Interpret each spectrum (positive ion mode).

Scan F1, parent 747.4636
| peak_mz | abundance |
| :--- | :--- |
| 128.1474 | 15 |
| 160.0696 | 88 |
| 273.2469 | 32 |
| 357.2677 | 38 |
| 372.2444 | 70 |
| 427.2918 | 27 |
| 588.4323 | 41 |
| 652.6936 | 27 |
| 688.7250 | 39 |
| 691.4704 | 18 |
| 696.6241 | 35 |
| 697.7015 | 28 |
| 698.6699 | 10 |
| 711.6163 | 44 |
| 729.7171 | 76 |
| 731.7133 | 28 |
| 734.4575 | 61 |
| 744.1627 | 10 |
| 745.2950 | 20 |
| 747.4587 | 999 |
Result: Tentative composition C40H68NaO11+. This scan alone may not settle the call. Retention 176 s.

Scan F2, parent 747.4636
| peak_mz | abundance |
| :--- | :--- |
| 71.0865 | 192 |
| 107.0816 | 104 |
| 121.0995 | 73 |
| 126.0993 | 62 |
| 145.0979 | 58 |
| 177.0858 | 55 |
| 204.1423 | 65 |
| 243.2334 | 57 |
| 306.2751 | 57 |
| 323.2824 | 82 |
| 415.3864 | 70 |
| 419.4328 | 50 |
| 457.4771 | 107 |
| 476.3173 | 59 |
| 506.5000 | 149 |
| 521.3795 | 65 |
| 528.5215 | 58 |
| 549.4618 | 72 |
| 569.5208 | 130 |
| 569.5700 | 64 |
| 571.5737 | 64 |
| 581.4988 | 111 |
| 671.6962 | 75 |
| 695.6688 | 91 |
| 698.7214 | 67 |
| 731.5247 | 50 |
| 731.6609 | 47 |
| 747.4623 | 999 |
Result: Tentative composition C40H68NaO11+. This scan alone may not settle the call. Retention 176 s.

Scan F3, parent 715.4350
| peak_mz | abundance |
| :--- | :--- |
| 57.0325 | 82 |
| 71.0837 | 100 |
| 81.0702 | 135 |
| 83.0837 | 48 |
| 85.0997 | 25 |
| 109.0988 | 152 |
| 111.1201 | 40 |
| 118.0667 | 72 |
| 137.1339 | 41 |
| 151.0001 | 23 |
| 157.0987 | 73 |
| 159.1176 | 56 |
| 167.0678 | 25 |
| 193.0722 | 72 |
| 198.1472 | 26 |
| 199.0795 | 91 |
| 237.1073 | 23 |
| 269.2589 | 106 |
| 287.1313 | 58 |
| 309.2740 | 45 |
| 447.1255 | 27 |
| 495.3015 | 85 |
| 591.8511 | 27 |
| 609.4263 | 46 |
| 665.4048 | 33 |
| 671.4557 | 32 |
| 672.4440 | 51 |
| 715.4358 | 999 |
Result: Small ions: 85.0997 C6H13+, 83.0837 C6H11+, 81.0702 C6H9+, 71.0837 C5H11+, 57.0325 C3H5O+. Retention 181 s.

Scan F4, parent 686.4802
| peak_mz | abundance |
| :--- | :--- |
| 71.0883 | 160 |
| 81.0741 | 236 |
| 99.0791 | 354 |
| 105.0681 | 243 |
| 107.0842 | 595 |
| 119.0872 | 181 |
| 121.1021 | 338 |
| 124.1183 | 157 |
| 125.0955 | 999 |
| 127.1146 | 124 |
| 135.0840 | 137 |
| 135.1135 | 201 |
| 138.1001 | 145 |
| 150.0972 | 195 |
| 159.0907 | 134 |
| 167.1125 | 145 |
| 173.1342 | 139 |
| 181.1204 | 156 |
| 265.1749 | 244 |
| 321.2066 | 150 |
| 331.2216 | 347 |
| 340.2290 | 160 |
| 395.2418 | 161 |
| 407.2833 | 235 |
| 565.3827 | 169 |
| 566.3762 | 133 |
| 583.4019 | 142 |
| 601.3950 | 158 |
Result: Tentative composition C37H68NO10+. Retention 176 s.
Peak formulas, by exact mass: 99.0791 = C6H11O+; 105.0681 = C8H9+; 107.0842 = C8H11+; 121.1021 = C9H13+; 125.0955 = C8H13O+; 181.1204 = C11H17O2+; 321.2066 = C19H29O4+; 395.2418 = C22H35O6+; 583.4019 = C36H55O6+ (CH13NO4 lost); 601.3950 = C32H57O10+ (C5H11N lost)

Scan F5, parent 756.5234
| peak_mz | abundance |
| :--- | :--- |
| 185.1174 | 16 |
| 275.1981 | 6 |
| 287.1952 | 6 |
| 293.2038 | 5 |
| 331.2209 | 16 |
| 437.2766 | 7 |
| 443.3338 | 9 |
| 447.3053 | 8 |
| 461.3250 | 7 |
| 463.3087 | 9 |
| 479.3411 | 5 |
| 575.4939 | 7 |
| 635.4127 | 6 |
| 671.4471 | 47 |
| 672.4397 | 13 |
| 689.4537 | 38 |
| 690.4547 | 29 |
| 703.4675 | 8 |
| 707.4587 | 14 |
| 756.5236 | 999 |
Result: Tentative composition C41H74NO11+. This scan alone may not settle the call. Retention 184 s.
Peak formulas, by exact mass: 185.1174 = C10H17O3+; 275.1981 = C18H27O2+; 443.3338 = C25H47O6+; 447.3053 = C27H43O5+; 461.3250 = C28H45O5+; 671.4471 = C40H63O8+ (CH11NO3 lost); 672.4397 = C39H62NO8+ (C2H12O3 lost); 689.4537 = C40H65O9+ (CH9NO2 lost); 690.4547 = C39H64NO9+ (C2H10O2 lost); 756.5236 = precursor

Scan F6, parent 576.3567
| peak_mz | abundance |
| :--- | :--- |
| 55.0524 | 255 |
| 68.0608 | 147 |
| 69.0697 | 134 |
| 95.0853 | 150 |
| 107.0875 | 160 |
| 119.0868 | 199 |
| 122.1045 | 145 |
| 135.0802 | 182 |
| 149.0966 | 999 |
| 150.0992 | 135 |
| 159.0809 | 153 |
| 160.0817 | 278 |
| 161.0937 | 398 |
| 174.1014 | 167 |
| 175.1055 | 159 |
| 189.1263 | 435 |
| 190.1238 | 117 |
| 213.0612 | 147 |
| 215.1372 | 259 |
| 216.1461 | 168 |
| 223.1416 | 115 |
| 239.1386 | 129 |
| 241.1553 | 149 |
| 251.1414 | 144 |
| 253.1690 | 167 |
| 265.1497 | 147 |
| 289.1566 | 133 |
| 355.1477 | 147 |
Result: Small ions: 69.0697 C5H9+, 55.0524 C4H7+. Retention 174 s.

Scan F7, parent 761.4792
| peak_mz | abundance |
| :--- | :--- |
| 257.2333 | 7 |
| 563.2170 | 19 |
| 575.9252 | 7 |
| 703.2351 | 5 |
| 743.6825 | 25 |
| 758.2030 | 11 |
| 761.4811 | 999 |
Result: Composition C41H70NaO11+; not identified further. This ion alone may not settle the call. Retention 186 s.

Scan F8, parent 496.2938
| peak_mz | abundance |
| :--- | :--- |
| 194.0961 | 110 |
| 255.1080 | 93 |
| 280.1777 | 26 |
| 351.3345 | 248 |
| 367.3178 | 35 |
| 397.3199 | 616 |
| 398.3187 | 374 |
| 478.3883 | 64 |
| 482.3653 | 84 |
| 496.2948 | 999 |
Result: Tentative composition C28H44NNaO3P+. This ion alone may not settle the call. Retention 178 s.

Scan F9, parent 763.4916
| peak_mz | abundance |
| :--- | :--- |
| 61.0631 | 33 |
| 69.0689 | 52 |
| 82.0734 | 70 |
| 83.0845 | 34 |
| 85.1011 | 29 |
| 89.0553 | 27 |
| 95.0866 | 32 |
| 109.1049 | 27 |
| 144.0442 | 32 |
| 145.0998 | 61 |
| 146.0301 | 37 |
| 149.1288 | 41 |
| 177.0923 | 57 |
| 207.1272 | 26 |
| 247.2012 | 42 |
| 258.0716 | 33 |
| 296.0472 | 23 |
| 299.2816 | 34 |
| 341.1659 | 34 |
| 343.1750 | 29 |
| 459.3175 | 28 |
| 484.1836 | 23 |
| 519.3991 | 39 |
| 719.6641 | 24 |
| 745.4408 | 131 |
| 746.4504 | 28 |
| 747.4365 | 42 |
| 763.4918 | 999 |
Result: Tentative composition C38H76KO12+. This ion alone may not settle the call. Retention 174 s.

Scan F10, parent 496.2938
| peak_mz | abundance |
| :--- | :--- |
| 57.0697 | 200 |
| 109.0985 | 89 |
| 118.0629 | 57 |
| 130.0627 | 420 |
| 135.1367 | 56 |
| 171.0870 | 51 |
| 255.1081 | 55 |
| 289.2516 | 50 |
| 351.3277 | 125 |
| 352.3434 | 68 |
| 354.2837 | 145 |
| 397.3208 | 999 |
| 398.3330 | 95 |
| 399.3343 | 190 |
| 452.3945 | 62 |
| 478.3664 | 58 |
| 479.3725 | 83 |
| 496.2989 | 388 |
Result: Tentative composition C28H44NNaO3P+. This ion alone may not settle the call. Retention 178 s.

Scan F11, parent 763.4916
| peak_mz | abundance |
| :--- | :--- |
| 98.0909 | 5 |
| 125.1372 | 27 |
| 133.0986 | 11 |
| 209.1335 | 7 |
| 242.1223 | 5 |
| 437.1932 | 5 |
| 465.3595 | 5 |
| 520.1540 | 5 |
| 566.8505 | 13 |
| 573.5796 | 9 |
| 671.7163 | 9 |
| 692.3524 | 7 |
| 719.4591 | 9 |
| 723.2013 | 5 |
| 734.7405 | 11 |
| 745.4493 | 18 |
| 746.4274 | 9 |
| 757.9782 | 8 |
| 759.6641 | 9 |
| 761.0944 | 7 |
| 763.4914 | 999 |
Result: Tentative composition C38H76KO12+. This ion alone may not settle the call. Retention 174 s.

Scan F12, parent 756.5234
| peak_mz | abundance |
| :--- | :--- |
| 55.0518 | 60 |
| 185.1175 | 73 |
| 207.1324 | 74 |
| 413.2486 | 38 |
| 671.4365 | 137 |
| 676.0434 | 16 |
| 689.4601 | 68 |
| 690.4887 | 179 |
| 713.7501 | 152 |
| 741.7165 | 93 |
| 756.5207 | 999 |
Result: Tentative composition C41H74NO11+. This scan alone may not settle the call. Retention 186 s.
Peak formulas, by exact mass: 185.1175 = C10H17O3+; 671.4365 = C36H63O11+ (C5H11N lost); 689.4601 = C40H65O9+ (CH9NO2 lost); 690.4887 = C40H68NO8+ (CH6O3 lost); 756.5207 = precursor

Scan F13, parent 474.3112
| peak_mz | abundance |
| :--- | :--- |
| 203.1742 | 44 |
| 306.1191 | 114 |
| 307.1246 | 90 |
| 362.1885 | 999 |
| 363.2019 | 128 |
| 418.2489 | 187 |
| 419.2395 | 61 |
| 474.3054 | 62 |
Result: Likely formula C28H44NO3P ([M+H]+, ion C28H45NO3P+). This scan alone may not settle the call. Retention 177 s.
Ranked candidates for C28H44NO3P [M+H]+: 13% CC(C)(C)c1ccc(OP(N)(=O)Oc2ccc(C(C)(C)C)cc2C(C)(C)C)c(C(C)(C)C)c1 (in silico); 87% something else
Peak formulas, by exact mass: 362.1885 = C20H29NO3P+ (C8H16 lost); 418.2489 = C24H37NO3P+ (C4H8 lost)

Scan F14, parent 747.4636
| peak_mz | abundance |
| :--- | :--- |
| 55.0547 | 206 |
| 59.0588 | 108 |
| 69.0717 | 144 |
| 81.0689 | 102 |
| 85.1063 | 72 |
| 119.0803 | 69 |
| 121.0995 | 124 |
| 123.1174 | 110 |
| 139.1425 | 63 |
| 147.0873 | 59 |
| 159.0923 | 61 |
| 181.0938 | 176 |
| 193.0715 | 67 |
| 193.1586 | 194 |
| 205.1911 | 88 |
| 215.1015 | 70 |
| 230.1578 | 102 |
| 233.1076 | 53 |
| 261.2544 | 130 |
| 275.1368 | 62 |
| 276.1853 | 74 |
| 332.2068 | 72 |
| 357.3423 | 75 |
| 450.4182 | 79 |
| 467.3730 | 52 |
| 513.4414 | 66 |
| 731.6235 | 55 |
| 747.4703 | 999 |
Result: Tentatively Nigericin, COC1CC(CC2CCC(C)C(C(C)C(=O)O)O2)OC2(OC(C)(C3CCC(C)(C4OC(C5OC(O)(CO)C(C)CC5C)CC4C)O3)CC2C)C1C (C40H68O11, [M+Na]+). This scan alone may not settle the call. Retention 176 s.
Ranked candidates for C40H68O11 [M+Na]+: 61% Nigericin, COC1CC(CC2CCC(C)C(C(C)C(=O)O)O2)OC2(OC(C)(C3CCC(C)(C4OC(C5OC(O)(CO)C(C)CC5C)CC4C)O3)CC2C)C1C; 39% something else
Peak formulas, by exact mass: 55.0547 = C4H7+; 81.0689 = C6H9+; 123.1174 = C9H15+; 193.0715 = C7H13O6+; 193.1586 = C13H21O+; 215.1015 = C12H16NaO2+; 747.4703 = precursor

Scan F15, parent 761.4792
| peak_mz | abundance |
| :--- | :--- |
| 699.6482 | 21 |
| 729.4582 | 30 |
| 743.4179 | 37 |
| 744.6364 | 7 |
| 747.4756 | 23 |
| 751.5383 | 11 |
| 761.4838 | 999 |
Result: Composition C41H70NaO11+; not identified further. This ion alone may not settle the call. Retention 186 s.

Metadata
Organism or sample type: Antarctic bacteria
Mass spectrometer: Agilent QTOF
This injection: treatment: sodium nitroprusside (SNP)
Project: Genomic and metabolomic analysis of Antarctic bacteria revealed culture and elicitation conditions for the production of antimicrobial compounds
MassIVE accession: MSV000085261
